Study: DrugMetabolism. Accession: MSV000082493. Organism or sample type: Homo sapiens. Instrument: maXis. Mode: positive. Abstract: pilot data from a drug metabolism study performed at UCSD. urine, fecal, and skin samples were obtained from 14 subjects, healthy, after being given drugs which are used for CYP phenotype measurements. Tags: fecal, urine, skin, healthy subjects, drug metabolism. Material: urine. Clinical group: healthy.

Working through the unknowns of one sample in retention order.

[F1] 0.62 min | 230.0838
INTENSE (>50%): 167.092
MODERATE (15-50%): 152.068 [C8H10NO2+]	230.083 [C10H16NO3S+ (precursor)]
FAINT (<15%): 150.052	168.096	136.073	178.038	149.086	151.084	176.112	212.075	160.074	171.061	146.957
Assignment: C10H16NO3S+; most likely C10H15NO3S as [M+H]+. No structure assigned. Likely class: Pyridines and derivatives. This scan alone may not settle the call.

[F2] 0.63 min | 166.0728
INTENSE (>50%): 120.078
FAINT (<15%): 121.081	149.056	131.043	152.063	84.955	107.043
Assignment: Ion formula probably C6H8N5O+. Much of the strong signal is not assigned to this ion.

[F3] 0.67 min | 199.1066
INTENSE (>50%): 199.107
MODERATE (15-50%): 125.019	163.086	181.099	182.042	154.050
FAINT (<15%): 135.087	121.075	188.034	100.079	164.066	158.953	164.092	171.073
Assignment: Ion formula probably C9H15N2O3+. This scan alone may not settle the call.

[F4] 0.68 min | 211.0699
INTENSE (>50%): 211.070 [C9H11N2O4+ (precursor)]
MODERATE (15-50%): 165.064 [C8H9N2O2+]
FAINT (<15%): 167.079 [C8H11N2O2+]	149.061	175.024	192.075	128.991 [C3HN2O4+]	162.005	195.109	209.090	193.045	151.093	159.018	133.084
Assignment: C9H11N2O4+; most likely C9H10N2O4 as [M+H]+. No structure assigned. Likely class: Carboxylic acids and derivatives. This scan alone may not settle the call.

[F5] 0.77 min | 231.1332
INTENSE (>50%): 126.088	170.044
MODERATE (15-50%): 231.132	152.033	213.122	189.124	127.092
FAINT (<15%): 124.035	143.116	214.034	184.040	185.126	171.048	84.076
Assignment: Ion formula probably C10H19N2O4+. This scan alone may not settle the call. Much of the strong signal is not assigned to this ion.

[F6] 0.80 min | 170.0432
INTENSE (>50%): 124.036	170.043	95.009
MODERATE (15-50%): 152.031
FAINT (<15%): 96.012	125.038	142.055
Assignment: Composition C7H8NO4+; not identified further. This scan alone may not settle the call.

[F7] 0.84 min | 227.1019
INTENSE (>50%): 227.103 [C10H15N2O4+ (precursor)]
MODERATE (15-50%): 116.066	209.092 [C10H13N2O3+]
FAINT (<15%): 181.094 [C9H13N2O2+]	85.036	156.938	210.108	221.948	152.054	174.945	117.063	84.037	144.987	202.983
Assignment: Composition C10H15N2O4+; not identified further. Likely class: Carboxylic acids and derivatives. This scan alone may not settle the call.

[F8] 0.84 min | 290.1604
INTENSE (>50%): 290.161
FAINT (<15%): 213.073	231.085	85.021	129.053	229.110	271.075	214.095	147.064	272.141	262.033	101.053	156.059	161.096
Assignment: Composition C13H24NO6+; not identified further. This scan alone may not settle the call.

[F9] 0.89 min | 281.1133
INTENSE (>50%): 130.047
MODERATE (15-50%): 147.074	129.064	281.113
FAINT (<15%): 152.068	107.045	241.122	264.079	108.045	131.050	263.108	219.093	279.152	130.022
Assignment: Composition C13H17N2O5+; not identified further. This scan alone may not settle the call. Much of the strong signal is not assigned to this ion.

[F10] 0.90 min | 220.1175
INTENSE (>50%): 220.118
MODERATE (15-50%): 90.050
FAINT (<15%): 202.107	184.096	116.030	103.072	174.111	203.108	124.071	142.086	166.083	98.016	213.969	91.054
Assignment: Composition C9H18NO5+; not identified further. This scan alone may not settle the call.

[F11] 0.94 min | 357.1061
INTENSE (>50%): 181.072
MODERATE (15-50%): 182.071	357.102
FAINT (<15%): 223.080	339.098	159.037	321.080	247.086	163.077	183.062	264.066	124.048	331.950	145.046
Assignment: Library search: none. Candidate ion formulas, none certain: C10H21N4O8S+ (score 0.14, explains 81%). Losses from the precursor: C6H8O6 to 181.072.

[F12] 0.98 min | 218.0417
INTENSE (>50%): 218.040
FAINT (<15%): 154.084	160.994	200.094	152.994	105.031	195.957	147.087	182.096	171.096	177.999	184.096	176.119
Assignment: Composition C9H9NNaO4+; not identified further. Another ion of the same compound would help confirm this.

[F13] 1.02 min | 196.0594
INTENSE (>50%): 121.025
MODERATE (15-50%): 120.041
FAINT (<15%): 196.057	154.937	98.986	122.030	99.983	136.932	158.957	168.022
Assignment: Composition C9H10NO4+; not identified further. This scan alone may not settle the call. Much of the strong signal is not assigned to this ion.

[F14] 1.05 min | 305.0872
INTENSE (>50%): 129.052 [C6H9O3+]
MODERATE (15-50%): 130.055
FAINT (<15%): 141.015	159.025	303.188	255.035	302.880	287.076	290.094	284.095	131.057	208.072	85.024	113.018
Assignment: Ion formula probably C12H17O9+.
Structure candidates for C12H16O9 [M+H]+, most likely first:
  CC1=C(OC2OC(C(=O)O)C(O)C(O)C2O)C(=O)C(C)O1 (in silico): 0.12
  other: 0.88

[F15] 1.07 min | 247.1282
INTENSE (>50%): 201.122	247.131
MODERATE (15-50%): 132.100	86.092
FAINT (<15%): 229.116	155.115	202.128	130.082	162.017	186.102	202.249	133.103	200.956	133.023
Assignment: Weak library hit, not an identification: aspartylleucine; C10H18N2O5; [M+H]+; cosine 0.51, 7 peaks. Candidate ion formulas, none certain: C10H19N2O5+ (score 0.47, explains 45%). Losses from the precursor: CH2O2 to 201.122.

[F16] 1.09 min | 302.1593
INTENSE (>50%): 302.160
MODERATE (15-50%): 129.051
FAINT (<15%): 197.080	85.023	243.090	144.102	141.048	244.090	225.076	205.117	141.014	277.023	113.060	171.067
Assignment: Ion formula probably C14H24NO6+. This scan alone may not settle the call.

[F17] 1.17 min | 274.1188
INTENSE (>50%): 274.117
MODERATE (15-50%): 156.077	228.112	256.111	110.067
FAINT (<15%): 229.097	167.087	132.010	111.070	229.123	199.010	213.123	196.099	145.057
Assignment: C14H16N3O3+; most likely C14H15N3O3 as [M+H]+. No structure assigned.

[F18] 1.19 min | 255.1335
INTENSE (>50%): 175.120 [C11H15N2+]	148.109
MODERATE (15-50%): 237.123 [C12H17N2O3+]	255.133 [C12H19N2O4+ (precursor)]
FAINT (<15%): 219.110 [C12H15N2O2+]	163.121 [C10H15N2+]	192.101 [C11H14NO2+]	176.118	165.139 [C10H17N2+]	140.070 [C7H10NO2+]	184.102	158.094 [C11H12N+]	84.079 [C5H10N+]	213.112 [C11H17O4+]
Assignment: Tentatively pyrraline, NC(CCCCn1c(C=O)ccc1CO)C(=O)O (C12H18N2O4, [M+H]+). Likely class: Carboxylic acids and derivatives.
Structure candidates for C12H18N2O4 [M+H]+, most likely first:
  pyrraline, NC(CCCCn1c(C=O)ccc1CO)C(=O)O: 0.64
  NCCCCC(C(=O)O)n1c(C=O)ccc1CO (in silico): 0.03
  other: 0.33

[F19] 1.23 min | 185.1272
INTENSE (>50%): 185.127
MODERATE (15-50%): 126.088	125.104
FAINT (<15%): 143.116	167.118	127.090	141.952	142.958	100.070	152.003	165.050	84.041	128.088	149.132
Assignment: Composition C9H17N2O2+; not identified further. This scan alone may not settle the call.

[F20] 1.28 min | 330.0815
INTENSE (>50%): 149.057 [C9H9O2+]
MODERATE (15-50%): 154.047 [C7H8NO3+]	241.099	136.036
FAINT (<15%): 141.017 [C6H5O4+]	155.053	275.061	196.054	107.034 [C3H7O4+]	186.054 [C11H8NO2+]	159.026 [C6H7O5+]	156.041	85.021	196.129
Assignment: Ion formula probably C13H16NO9+. This scan alone may not settle the call.

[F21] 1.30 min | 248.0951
INTENSE (>50%): 231.069 [C10H15O4S+]
MODERATE (15-50%): 171.065 [C8H11O4+]	135.039	107.047 [C7H7O+]	125.060 [C7H9O2+]	248.095 [C10H18NO4S+ (precursor)]
FAINT (<15%): 132.098	229.120	86.092	202.124	232.082	187.100	166.083 [C9H12NO2+]	212.094
Assignment: Ion formula probably C10H18NO4S+. This scan alone may not settle the call.

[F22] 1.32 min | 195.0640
INTENSE (>50%): 153.052 [C8H9O3+]
MODERATE (15-50%): 195.065 [C10H11O4+ (precursor)]
FAINT (<15%): 154.058	172.003	125.057 [C7H9O2+]	136.921	119.047 [C8H7O+]	133.076	150.003	151.072	152.082	168.006	184.951	151.089
Assignment: Tentatively Vanillin acetate, COc1cc(C=O)ccc1OC(C)=O or a related isomer (C10H10O4, [M+H]+). This scan alone may not settle the call.
Structure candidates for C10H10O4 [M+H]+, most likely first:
  Vanillin acetate, COc1cc(C=O)ccc1OC(C)=O: 0.28
  other: 0.72

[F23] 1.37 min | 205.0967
INTENSE (>50%): 188.069 [C11H10NO2+]
FAINT (<15%): 146.058 [C9H8NO+]	205.097 [C11H13N2O2+ (precursor)]	189.072	159.089 [C10H11N2+ tryptophan immonium]	144.078	170.058	147.062	118.058
Assignment: Likely Tryptophan, NC(Cc1c[nH]c2ccccc12)C(=O)O (C11H12N2O2, [M+H]+). Likely class: Indoles and derivatives.
Structure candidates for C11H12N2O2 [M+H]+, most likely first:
  Tryptophan, NC(Cc1c[nH]c2ccccc12)C(=O)O: 0.83
  other: 0.17

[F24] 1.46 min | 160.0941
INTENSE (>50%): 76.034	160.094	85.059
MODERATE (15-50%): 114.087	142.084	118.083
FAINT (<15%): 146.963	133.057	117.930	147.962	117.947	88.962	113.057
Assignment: C7H14NO3+; most likely C7H13NO3 as [M+H]+. No structure assigned. Much of the strong signal is not assigned to this ion.

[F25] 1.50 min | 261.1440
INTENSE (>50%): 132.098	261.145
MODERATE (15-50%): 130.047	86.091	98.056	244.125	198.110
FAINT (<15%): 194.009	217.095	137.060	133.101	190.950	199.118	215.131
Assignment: Composition C11H21N2O5+; not identified further. This scan alone may not settle the call.

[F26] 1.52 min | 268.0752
INTENSE (>50%): 268.076 [C11H14N3O3S+ (precursor)]	181.041 [C8H9N2OS+]
MODERATE (15-50%): 182.047
FAINT (<15%): 244.967	222.080	136.074	183.038	224.066	81.073	88.025	98.092	165.019	166.021	121.088
Assignment: Tentatively COc1ccc2nc(SCC(N)C(=O)O)[nH]c2c1 (C11H13N3O3S, [M+H]+).
Structure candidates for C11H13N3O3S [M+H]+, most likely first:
  COc1ccc2nc(SCC(N)C(=O)O)[nH]c2c1: 0.69
  other: 0.31

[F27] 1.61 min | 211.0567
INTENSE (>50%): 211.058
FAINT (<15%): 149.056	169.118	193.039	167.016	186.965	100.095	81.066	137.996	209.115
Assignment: Composition C8H12NaO5+; not identified further. Another ion of the same compound would help confirm this.

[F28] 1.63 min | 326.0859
INTENSE (>50%): 132.040
MODERATE (15-50%): 150.052	133.038
FAINT (<15%): 293.057	230.165	196.009 [C4H6NO8+]	173.012	308.909	181.072	239.030	219.010 [C7H7O8+]	150.030	271.008	301.050
Assignment: Ion formula probably C14H16NO8+. This scan alone may not settle the call.

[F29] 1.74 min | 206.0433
INTENSE (>50%): 206.043 [C10H8NO4+ (precursor)]
MODERATE (15-50%): 178.049 [C9H8NO3+]
FAINT (<15%): 160.039 [C9H6NO2+]	129.046	189.076	181.006	159.031	144.991	163.008
Assignment: C10H8NO4+; most likely C10H7NO4 as [M+H]+. No structure assigned.
Structure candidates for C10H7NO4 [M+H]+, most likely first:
  6-hydroxykynurenic acid, O=C(O)c1cc(=O)c2cc(O)ccc2[nH]1: 0.49
  other: 0.51
